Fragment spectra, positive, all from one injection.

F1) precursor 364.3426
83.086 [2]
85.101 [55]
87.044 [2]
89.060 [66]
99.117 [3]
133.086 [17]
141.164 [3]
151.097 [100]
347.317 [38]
[M+NH4]+ of C20H42O4; a weak lead is 2-[2-(2-tetradecoxyethoxy)ethoxy]ethanol, CCCCCCCCCCCCCCOCCOCCOCCO or something close to it. Confidence 0.61. Eluted at 660 s.
Fragment ions: m/z 347.317 C20H43O4+ (NH3 lost); m/z 151.097 C6H15O4+; m/z 85.101 C6H13+
Structure candidates for C20H42O4 [M+NH4]+, most likely first: 2-[2-(2-tetradecoxyethoxy)ethoxy]ethanol, CCCCCCCCCCCCCCOCCOCCOCCO: 61%; other: 39%

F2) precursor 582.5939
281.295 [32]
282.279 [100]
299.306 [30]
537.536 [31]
[M+NH4]+ of C36H72N2O2; a weak lead is N-[2-(hexadecanoylamino)ethyl]octadecanamide, CCCCCCCCCCCCCCCCCC(=O)NCCNC(=O)CCCCCCCCCCCCCCC or something close to it. Confidence 0.65. Eluted at 671 s.
Fragment ions: m/z 537.536 C34H69N2O2+ (C2H7N lost); m/z 299.306 C18H39N2O+; m/z 282.279 C18H36NO+; m/z 281.295 C18H37N2+
Structure candidates for C36H72N2O2 [M+NH4]+, most likely first: N-[2-(hexadecanoylamino)ethyl]octadecanamide, CCCCCCCCCCCCCCCCCC(=O)NCCNC(=O)CCCCCCCCCCCCCCC: 65%; other: 35%

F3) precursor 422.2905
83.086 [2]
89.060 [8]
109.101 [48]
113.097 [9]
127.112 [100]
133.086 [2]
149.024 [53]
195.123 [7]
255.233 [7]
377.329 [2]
Best ion formula, uncertain: C24H40NO5+. Confidence 0.86. Eluted at 661 s.
Fragment ions: m/z 255.233 C16H31O2+; m/z 195.123 C8H19O5+; m/z 149.024 C8H5O3+; m/z 127.112 C8H15O+; m/z 113.097 C7H13O+; m/z 109.101 C8H13+

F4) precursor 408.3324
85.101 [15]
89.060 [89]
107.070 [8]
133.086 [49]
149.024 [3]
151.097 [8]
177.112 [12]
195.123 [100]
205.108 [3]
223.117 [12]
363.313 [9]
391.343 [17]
[M+NH4]+ of C21H42O6; a weak lead is 2-[2-[2-(2-dodecoxyethoxy)ethoxy]ethoxy]ethyl formate, CCCCCCCCCCCCOCCOCCOCCOCCOC=O or something close to it. Likely class: Carboxylic acids and derivatives. Confidence 0.66. Eluted at 666 s.
Fragment ions: m/z 363.313 C20H43O5+ (CH3NO lost); m/z 223.117 C9H19O6+; m/z 195.123 C8H19O5+; m/z 151.097 C6H15O4+; m/z 107.070 C4H11O3+; m/z 85.101 C6H13+
Structure candidates for C21H42O6 [M+NH4]+, most likely first: 2-[2-[2-(2-dodecoxyethoxy)ethoxy]ethoxy]ethyl formate, CCCCCCCCCCCCOCCOCCOCCOCCOC=O: 66%; other: 34%

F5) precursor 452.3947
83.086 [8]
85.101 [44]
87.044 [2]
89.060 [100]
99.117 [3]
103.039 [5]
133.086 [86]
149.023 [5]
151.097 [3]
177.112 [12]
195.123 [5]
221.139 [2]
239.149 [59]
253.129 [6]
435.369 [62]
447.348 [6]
Likely CCCCCCCCCCCCCCOCCOCCOCCOCCOCCO or a close isomer (C24H50O6, [M+NH4]+). Confidence 0.72. Eluted at 658 s.
Fragment ions: m/z 435.369 C24H51O6+ (NH3 lost); m/z 239.149 C10H23O6+; m/z 195.123 C8H19O5+; m/z 103.039 C4H7O3+; m/z 85.101 C6H13+; m/z 83.086 C6H11+
Structure candidates for C24H50O6 [M+NH4]+, most likely first: CCCCCCCCCCCCCCOCCOCCOCCOCCOCCO: 72%; other: 28%

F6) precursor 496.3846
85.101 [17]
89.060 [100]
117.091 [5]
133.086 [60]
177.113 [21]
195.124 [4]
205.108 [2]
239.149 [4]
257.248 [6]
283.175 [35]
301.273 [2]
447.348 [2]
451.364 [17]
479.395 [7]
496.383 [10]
C25H54NO8+; most likely C25H50O8 as [M+NH4]+. No structure assigned. Confidence 0.75. Eluted at 665 s.
Fragment ions: m/z 496.383 C25H54NO8+ precursor; m/z 451.364 C24H51O7+ (CH3NO lost); m/z 283.175 C12H27O7+; m/z 257.248 C16H33O2+; m/z 239.149 C10H23O6+; m/z 177.113 C8H17O4+; m/z 117.091 C6H13O2+; m/z 89.060 C4H9O2+; m/z 85.101 C6H13+
Structure candidates for C25H50O8 [M+NH4]+, most likely first: CCCCCCCCCCCCOCCOCCOCCOCCOCCOCCOC=O (in silico): 16%; other: 84%

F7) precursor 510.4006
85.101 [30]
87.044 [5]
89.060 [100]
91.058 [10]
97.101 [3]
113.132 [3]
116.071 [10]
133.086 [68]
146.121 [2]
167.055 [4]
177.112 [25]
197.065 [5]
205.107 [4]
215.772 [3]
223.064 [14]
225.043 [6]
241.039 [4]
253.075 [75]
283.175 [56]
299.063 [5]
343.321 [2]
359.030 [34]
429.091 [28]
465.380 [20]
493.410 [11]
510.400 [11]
Best ion formula, uncertain: C26H56NO8+. Confidence 0.51. Eluted at 669 s.
Fragment ions: m/z 510.400 C26H56NO8+ precursor; m/z 465.380 C25H53O7+ (CH3NO lost); m/z 283.175 C12H27O7+; m/z 205.107 C9H17O5+; m/z 197.065 C6H13O7+; m/z 177.112 C8H17O4+; m/z 167.055 C5H11O6+; m/z 116.071 C5H10NO2+; m/z 89.060 C4H9O2+; m/z 87.044 C4H7O2+; m/z 85.101 C6H13+

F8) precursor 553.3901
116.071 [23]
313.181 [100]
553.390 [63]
Best ion formula, uncertain: C32H55N2NaO2P+. Confidence 0.75. Eluted at 668 s.

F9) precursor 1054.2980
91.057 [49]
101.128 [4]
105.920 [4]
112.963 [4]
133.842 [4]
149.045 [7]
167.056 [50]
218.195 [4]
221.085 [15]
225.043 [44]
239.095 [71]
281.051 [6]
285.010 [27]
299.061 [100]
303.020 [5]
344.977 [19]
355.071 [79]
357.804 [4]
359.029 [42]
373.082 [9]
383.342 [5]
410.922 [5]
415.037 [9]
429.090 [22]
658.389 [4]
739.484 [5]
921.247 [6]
Reads as siloxane background ion. Confidence 0.95. Eluted at 675 s.

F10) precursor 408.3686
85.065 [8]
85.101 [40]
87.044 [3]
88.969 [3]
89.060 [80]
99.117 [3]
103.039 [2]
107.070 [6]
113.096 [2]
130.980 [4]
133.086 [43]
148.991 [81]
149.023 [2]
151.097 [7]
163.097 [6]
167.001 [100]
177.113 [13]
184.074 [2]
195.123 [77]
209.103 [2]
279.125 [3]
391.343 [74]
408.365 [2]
The ion is C22H50NO5+. Confidence 0.97. Eluted at 658 s.
Fragment ions: m/z 408.365 C22H50NO5+ precursor; m/z 391.343 C22H47O5+ (NH3 lost); m/z 195.123 C8H19O5+; m/z 163.097 C7H15O4+; m/z 151.097 C6H15O4+; m/z 107.070 C4H11O3+; m/z 85.101 C6H13+; m/z 85.065 C5H9O+

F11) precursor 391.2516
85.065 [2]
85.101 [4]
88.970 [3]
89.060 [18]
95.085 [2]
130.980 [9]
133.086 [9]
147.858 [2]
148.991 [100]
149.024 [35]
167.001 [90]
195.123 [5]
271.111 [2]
C20H39O5S+; most likely C20H38O5S as [M+H]+. No structure assigned. Confidence 0.86. Eluted at 659 s.
Fragment ions: m/z 195.123 C8H19O5+; m/z 167.001 C4H7O5S+; m/z 148.991 C4H5O4S+; m/z 130.980 C4H3O3S+; m/z 85.101 C6H13+
Structure candidates for C20H38O5S [M+H]+, most likely first: CCCCC(CC)COC(=O)CS(=O)CC(=O)OCC(CC)CCCC (in silico): 13%; bis(2-ethylhexyl) 2-hydroxysulfanylbutanedioate, CCCCC(CC)COC(=O)CC(SO)C(=O)OCC(CC)CCCC: 4%; other: 83%

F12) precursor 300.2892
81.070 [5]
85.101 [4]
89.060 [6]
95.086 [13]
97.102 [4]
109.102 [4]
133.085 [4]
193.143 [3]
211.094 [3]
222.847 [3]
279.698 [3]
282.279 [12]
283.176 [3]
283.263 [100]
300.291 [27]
Likely Palmitoylethanolamide, CCCCCCCCCCCCCCCC(=O)NCCO or a close isomer (C18H37NO2, [M+H]+). Likely class: Organonitrogen compounds. Confidence 0.74. Eluted at 659 s.
Fragment ions: m/z 300.291 C18H38NO2+ precursor; m/z 283.263 C18H35O2+ (NH3 lost); m/z 282.279 C18H36NO+ (H2O lost); m/z 109.102 C8H13+; m/z 97.102 C7H13+; m/z 95.086 C7H11+; m/z 81.070 C6H9+
Structure candidates for C18H37NO2 [M+H]+, most likely first: Palmitoylethanolamide, CCCCCCCCCCCCCCCC(=O)NCCO: 74%; 2-aminoethyl hexadecanoate, CCCCCCCCCCCCCCCC(=O)OCCN: 4%; other: 22%

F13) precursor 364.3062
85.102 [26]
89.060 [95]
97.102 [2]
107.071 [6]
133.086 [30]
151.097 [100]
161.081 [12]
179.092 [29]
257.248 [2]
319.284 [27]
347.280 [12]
[M+NH4]+ of C19H38O5; a weak lead is 2-[2-(2-dodecoxyethoxy)ethoxy]ethyl formate, CCCCCCCCCCCCOCCOCCOCCOC=O or something close to it. Confidence 0.60. Eluted at 669 s.
Fragment ions: m/z 347.280 C19H39O5+ (NH3 lost); m/z 319.284 C18H39O4+ (CH3NO lost); m/z 179.092 C7H15O5+; m/z 161.081 C7H13O4+; m/z 151.097 C6H15O4+; m/z 107.071 C4H11O3+; m/z 85.102 C6H13+
Structure candidates for C19H38O5 [M+NH4]+, most likely first: 2-[2-(2-dodecoxyethoxy)ethoxy]ethyl formate, CCCCCCCCCCCCOCCOCCOCCOC=O: 60%; other: 40%

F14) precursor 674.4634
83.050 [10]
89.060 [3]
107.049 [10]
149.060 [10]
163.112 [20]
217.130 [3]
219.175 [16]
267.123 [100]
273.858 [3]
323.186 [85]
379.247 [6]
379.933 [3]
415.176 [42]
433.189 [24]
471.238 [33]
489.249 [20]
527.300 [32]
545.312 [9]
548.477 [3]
[M+NH4]+ of C39H60O8, probably CC(C)(C)c1cc(CCC(=O)OCC(CO)(CO)COC(=O)CCc2cc(C(C)(C)C)c(O)c(C(C)(C)C)c2)cc(C(C)(C)C)c1O. Confidence 0.77. Eluted at 660 s.
Fragment ions: m/z 545.312 C31H45O8+; m/z 489.249 C27H37O8+; m/z 433.189 C23H29O8+; m/z 379.247 C22H35O5+; m/z 323.186 C18H27O5+; m/z 267.123 C14H19O5+; m/z 219.175 C15H23O+ from *Cc1cc(C(C)(C)C)c(O)c(C(C)(C)C)c1; m/z 163.112 C11H15O+; m/z 149.060 C9H9O2+; m/z 107.049 C7H7O+ hydroxybenzyl; m/z 83.050 C5H7O+
Structure candidates for C39H60O8 [M+NH4]+, most likely first: CC(C)(C)c1cc(CCC(=O)OCC(CO)(CO)COC(=O)CCc2cc(C(C)(C)C)c(O)c(C(C)(C)C)c2)cc(C(C)(C)C)c1O: 77%; other: 23%

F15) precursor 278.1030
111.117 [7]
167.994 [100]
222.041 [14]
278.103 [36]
C15H20NS2+; most likely C15H19NS2 as [M+H]+. No structure assigned. Likely class: Benzothiazoles. Confidence 0.85. Eluted at 673 s.
Fragment ions: m/z 278.103 C15H20NS2+ precursor; m/z 222.041 C11H12NS2+ (C4H8 lost); m/z 167.994 C7H6NS2+; m/z 111.117 C8H15+

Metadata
Mass spectrometer: Q-Exactive
Study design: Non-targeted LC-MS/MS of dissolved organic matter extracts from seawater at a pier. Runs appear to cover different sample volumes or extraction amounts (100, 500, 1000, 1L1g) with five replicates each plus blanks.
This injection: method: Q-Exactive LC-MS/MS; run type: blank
Dataset: DOM Scripps Pier - 02162016
